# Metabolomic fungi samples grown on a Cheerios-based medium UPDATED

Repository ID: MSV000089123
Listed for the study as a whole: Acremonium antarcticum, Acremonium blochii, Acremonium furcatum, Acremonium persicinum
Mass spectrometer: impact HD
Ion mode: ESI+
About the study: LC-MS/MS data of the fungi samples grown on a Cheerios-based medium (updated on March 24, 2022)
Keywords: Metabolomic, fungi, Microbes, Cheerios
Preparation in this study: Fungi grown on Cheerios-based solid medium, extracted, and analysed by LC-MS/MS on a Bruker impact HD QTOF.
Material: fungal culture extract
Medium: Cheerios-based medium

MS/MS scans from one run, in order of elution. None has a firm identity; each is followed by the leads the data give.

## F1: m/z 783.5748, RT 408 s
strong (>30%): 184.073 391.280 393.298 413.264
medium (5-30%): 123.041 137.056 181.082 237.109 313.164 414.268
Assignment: No annotation.

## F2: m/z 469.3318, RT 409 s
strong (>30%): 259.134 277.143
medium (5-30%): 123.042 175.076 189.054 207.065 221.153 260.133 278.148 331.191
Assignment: Ion formula probably C30H45O4+. Class: Prenol lipids. (p = 0.83).
Annotated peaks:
  331.191: C20H27O4+
  277.143: C16H21O4+
  221.153: C14H21O2+
  207.065: C11H11O4+
  189.054: C11H9O3+
  175.076: C11H11O2+

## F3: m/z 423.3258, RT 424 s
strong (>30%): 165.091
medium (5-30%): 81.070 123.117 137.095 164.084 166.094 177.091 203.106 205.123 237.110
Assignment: Ion formula probably C29H43O2+. Class: Prenol lipids. (p = 0.69).
Ranked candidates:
  Vatiquinone, CC(C)=CCCC(C)=CCCC(C)=CCCC(C)(O)CCC1=C(C)C(=O)C(C)=C(C)C1=O as [M+H-H2O]+: 0.07
  CC(C=CC1C(C)CCCC1(C)C)=CC=CC1(C)CCc2c(C)c(O)c(C)c(C)c2O1 as [M+H]+: 0.06
  CC(C)=CCCC(C)=CCCC(C)=CC=CC1(C)CCc2c(C)c(O)c(C)c(C)c2O1 as [M+H]+ (in silico): 0.04
  none of these: 0.83
Annotated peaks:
  203.106: C13H15O2+
  177.091: C11H13O2+
  165.091: C10H13O2+
  164.084: C10H12O2+•
  137.095: C9H13O+
  123.117: C9H15+
  81.070: C6H9+

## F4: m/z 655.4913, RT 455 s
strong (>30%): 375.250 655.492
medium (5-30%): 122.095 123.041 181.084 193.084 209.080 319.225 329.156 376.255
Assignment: Ion formula probably C39H68NaO6+. The call may need more than this one scan. (p = 0.55).
Annotated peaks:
  655.492: C39H68NaO6+ (precursor)
  209.080: C11H13O4+
  193.084: C9H14NaO3+
  123.041: C5H8NaO2+

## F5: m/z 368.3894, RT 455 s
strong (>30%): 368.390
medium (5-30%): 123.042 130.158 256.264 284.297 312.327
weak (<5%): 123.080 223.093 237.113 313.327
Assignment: Precursor loses C4H8 to 312.327. By mass alone: 130.158 C8H20N+.

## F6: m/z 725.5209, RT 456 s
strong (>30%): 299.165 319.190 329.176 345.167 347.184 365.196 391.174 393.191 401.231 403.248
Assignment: Tentative formulas, best first: C40H74N2O7P+, score 0.14.

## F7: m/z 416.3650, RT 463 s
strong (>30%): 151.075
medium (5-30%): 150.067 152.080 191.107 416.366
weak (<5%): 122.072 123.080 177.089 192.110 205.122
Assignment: Tentative formulas, best first: C24H51NO2P+, score 0.12.

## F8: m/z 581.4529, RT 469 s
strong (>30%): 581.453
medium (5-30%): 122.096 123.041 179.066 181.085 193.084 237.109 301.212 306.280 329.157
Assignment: Ion formula probably C36H62NaO4+. This scan alone may not settle the call.

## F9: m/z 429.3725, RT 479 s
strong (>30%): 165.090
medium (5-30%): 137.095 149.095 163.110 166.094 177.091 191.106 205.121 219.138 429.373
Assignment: C29H49O2+; most likely C29H48O2 as [M+H]+. No structure assigned. (p = 0.73).
Ranked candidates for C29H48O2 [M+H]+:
  C=C(C)CCCC(C)CCCC(C)CCCC1(C)CCc2c(C)c(O)c(C)c(C)c2O1: 0.30
  C=C(C)C(CCC(C)CCCC(C)C)CCC1(C)CCc2c(C)c(O)c(C)c(C)c2O1: 0.03
  none of these: 0.67
Annotated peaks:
  429.373: C29H49O2+ (precursor)
  219.138: C14H19O2+
  205.121: C13H17O2+
  191.106: C12H15O2+
  177.091: C11H13O2+
  165.090: C10H13O2+
  163.110: C11H15O+
  149.095: C10H13O+
  137.095: C9H13O+

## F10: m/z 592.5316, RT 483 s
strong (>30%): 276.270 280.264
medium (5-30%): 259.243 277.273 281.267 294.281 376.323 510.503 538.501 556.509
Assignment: Precursor loses 2 H2O to 556.509.
